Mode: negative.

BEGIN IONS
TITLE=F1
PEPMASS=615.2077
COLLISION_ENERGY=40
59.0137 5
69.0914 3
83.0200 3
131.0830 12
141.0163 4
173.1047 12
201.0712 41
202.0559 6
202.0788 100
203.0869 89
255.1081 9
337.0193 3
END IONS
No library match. No formula scored well. By mass alone: 173.1047 C6H13N4O2-, 131.0830 C5H11N2O2-. Retention 7.1 min.

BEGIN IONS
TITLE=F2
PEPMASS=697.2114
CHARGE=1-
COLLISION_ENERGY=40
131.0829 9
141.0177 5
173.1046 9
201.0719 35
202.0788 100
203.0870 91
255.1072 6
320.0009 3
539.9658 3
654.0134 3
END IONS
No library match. No formula scored well. By mass alone: 173.1046 C6H13N4O2-, 131.0829 C5H11N2O2-. Retention 7.1 min.

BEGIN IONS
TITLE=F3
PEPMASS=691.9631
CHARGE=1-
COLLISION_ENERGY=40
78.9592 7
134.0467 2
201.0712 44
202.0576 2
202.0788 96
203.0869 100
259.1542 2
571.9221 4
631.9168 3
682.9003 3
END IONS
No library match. Formula candidates: C21H16N3O18P2S- (score 0.31, explains 88%). Retention 6.4 min.

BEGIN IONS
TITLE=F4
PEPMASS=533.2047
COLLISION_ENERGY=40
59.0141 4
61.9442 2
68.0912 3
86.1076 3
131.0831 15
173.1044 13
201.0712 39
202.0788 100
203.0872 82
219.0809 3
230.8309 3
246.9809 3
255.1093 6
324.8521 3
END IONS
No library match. Formula candidates: C28H29N4O7- (score 0.12, explains 80%). By mass alone: 173.1044 C6H13N4O2-, 131.0831 C5H11N2O2-. Retention 7.1 min.

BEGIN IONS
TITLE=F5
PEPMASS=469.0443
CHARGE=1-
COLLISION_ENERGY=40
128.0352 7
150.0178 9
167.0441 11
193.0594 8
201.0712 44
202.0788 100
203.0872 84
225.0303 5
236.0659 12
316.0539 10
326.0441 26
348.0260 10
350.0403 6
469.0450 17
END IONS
Probably not a sample metabolite as such: copper adduct ion, CuC13H26O12S-. Confidence 0.60. Retention 6.3 min.

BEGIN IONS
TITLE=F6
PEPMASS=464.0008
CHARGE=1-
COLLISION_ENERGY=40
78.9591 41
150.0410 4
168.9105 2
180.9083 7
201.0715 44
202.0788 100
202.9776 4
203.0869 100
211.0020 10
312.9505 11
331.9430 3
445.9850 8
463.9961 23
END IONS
Probably not a sample metabolite as such: copper adduct ion, CuC14H18O12Na-. Confidence 0.55. Retention 6.7 min.

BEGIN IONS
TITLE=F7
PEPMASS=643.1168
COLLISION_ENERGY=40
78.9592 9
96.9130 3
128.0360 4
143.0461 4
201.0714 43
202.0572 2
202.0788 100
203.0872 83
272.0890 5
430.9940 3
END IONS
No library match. No formula scored well. Retention 6.5 min.

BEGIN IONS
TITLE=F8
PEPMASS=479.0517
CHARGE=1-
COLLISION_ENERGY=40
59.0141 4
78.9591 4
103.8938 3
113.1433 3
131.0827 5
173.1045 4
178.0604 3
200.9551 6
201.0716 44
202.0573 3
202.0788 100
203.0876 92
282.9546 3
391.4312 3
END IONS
Probably not a sample metabolite as such: copper adduct ion, CuC14H26NO11S-. Confidence 0.63. Retention 7.0 min.

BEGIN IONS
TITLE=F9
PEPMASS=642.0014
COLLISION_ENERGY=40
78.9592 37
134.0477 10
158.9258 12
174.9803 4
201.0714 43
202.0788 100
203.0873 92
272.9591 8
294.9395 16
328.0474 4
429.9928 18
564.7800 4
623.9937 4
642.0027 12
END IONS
Ion C15H20N5NaO16P3-, likely [M+Na-2H]- of C15H22N5O16P3; structure open. Likely class: Purine nucleotides. This ion alone may not settle the call. Confidence 0.90. Retention 6.5 min.

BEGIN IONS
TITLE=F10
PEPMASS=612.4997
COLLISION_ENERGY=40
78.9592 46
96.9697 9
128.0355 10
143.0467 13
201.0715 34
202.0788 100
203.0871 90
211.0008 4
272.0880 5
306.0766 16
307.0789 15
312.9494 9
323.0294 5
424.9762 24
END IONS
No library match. No formula scored well. By mass alone: 143.0467 C5H7N2O3-, 128.0355 C5H6NO3-. The spectrum may be mixed. Retention 6.8 min.

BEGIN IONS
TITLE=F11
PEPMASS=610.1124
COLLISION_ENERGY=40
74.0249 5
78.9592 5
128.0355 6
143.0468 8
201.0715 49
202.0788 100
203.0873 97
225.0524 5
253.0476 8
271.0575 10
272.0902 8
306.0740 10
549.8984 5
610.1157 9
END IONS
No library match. No formula scored well. By mass alone: 128.0355 C5H6NO3-, 74.0249 C2H4NO2-. Retention 6.6 min.

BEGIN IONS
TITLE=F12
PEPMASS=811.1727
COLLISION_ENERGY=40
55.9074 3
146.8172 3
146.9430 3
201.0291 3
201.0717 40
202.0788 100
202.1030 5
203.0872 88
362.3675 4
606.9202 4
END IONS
Ion formula probably C38H35O20-. Confidence 0.52. Retention 6.7 min.

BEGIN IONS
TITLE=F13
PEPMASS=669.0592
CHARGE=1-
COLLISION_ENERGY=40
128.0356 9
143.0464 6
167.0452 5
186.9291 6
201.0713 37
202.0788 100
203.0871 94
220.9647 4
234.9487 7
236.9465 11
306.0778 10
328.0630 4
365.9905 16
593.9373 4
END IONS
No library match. No formula scored well. By mass alone: 143.0464 C5H7N2O3-, 128.0356 C5H6NO3-. Retention 6.6 min.

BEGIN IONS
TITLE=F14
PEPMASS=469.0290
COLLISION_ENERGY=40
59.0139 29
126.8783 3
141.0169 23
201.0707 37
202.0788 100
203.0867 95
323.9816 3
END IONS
Probably not a sample metabolite as such: copper adduct ion, CuC15H20NO12-. Confidence 0.63. The spectrum may be mixed. Retention 7.0 min.

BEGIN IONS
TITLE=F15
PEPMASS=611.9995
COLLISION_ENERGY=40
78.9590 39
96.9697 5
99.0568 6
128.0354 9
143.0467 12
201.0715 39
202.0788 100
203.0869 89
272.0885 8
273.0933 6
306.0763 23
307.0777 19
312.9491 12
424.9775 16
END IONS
Reads as multiply charged ion. This ion alone may not settle the call. Confidence 0.90. The spectrum may be mixed. Retention 6.8 min.

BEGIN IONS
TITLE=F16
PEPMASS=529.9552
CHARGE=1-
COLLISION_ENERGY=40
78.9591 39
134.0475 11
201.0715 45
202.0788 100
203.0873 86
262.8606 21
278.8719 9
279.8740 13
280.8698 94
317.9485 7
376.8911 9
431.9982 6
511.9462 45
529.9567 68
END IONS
Reads as inorganic or metal-containing ion. Confidence 0.80. Retention 6.3 min.

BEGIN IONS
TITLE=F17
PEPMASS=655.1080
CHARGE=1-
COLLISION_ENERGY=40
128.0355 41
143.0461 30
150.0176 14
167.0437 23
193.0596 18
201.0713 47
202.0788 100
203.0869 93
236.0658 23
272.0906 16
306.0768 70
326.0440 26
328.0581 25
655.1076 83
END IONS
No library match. No formula scored well. By mass alone: 143.0461 C5H7N2O3-, 128.0355 C5H6NO3-. Retention 6.7 min.

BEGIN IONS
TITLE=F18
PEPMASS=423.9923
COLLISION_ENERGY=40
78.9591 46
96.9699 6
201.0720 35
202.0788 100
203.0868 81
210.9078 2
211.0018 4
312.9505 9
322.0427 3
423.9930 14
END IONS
The ion is C9H13N3NaO11P2-. This ion alone may not settle the call. Much of the strong signal is not assigned to this ion. Retention 6.4 min.

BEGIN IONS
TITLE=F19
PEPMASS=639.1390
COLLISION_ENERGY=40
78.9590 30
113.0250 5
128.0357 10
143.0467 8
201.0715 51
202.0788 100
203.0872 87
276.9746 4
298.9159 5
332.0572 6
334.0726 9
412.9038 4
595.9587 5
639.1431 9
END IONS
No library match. No formula scored well. By mass alone: 143.0467 C5H7N2O3-, 128.0357 C5H6NO3-. The spectrum may be mixed. Retention 6.8 min.

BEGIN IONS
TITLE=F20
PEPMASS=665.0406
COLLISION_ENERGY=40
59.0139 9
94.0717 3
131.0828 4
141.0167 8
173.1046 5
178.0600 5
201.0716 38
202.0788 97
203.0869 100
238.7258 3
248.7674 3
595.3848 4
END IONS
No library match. No formula scored well. By mass alone: 173.1046 C6H13N4O2-, 59.0139 C2H3O2-. The spectrum may be mixed. Retention 7.1 min.

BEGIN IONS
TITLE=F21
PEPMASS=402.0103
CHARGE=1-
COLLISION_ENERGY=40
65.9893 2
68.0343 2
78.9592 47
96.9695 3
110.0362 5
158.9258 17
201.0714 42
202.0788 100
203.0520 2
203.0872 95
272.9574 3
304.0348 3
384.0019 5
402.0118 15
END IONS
The ion is C9H14N3O11P2-. Much of the strong signal is not assigned to this ion. Retention 6.4 min.

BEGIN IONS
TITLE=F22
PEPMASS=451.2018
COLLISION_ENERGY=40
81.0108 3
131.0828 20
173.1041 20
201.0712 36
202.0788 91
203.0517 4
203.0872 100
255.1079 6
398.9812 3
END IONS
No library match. No formula scored well. By mass alone: 173.1041 C6H13N4O2-, 131.0828 C5H11N2O2-. Retention 7.1 min.

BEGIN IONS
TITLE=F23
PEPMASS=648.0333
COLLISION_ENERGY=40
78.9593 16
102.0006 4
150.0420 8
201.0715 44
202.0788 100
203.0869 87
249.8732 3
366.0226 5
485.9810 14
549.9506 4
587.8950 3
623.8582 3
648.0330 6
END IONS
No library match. No formula scored well. Mass differences fit C6H10O5 to 485.9810. Retention 6.4 min.

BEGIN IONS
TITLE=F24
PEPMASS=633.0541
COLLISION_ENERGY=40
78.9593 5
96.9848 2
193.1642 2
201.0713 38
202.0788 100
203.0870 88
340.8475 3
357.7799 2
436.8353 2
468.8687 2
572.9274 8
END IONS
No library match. Formula candidates: C16H26O24P- (score 0.24, explains 74%). The spectrum may be mixed. Retention 6.4 min.

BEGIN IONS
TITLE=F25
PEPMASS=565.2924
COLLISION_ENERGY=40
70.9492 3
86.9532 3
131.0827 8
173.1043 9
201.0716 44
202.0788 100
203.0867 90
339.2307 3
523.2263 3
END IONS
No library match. Formula candidates: C24H47N4O7P2- (score 0.50, explains 86%). By mass alone: 173.1043 C6H13N4O2-, 131.0827 C5H11N2O2-. Retention 7.1 min.

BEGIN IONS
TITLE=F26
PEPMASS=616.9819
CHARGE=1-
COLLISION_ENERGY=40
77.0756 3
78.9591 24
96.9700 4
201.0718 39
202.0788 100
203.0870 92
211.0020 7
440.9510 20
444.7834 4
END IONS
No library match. Formula candidates: C15H15N4O19P2- (score 0.17, explains 91%). Mass differences fit C6H8O6 to 440.9510. Retention 6.7 min.

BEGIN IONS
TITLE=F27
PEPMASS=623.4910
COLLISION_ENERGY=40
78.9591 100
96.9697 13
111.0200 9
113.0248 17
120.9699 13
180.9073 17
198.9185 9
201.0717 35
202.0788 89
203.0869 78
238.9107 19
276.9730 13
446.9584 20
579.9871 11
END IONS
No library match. No formula scored well. By mass alone: 113.0248 C5H5O3-, 111.0200 C4H3N2O2-. Often a marker: 113.0248 (hexuronic acid or hexose fragment); isomers are possible. The spectrum may be mixed. Retention 6.8 min.

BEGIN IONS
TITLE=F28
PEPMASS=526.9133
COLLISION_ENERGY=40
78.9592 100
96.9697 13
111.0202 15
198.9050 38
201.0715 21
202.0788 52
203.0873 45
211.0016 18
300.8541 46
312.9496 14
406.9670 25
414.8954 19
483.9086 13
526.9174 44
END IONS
Reads as inorganic or metal-containing ion. Confidence 0.65. Retention 6.5 min.

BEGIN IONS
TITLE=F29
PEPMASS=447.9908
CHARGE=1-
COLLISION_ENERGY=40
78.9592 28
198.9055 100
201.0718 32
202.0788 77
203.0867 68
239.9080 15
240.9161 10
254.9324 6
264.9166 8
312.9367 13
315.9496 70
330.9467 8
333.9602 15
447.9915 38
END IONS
Reads as inorganic or metal-containing ion. Confidence 0.80. Retention 6.3 min.

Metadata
Instrument: Thermo Orbitrap Exploris 120
Run type: pooled QC
Sample: material: Tumor cells; chromatography: HILIC; Atlantis Premier BEH Z-HILIC Column (2.1 × 100 mm, 1.7 μm)
Dataset: Metabolic Flux Analysis of Glycolysis and the Pentose Phosphate Pathway Using U-¹³C-Glucose Stable Isotope Tracing in Wild-type and sgTIGAR HT-29 Cl.16E Cells
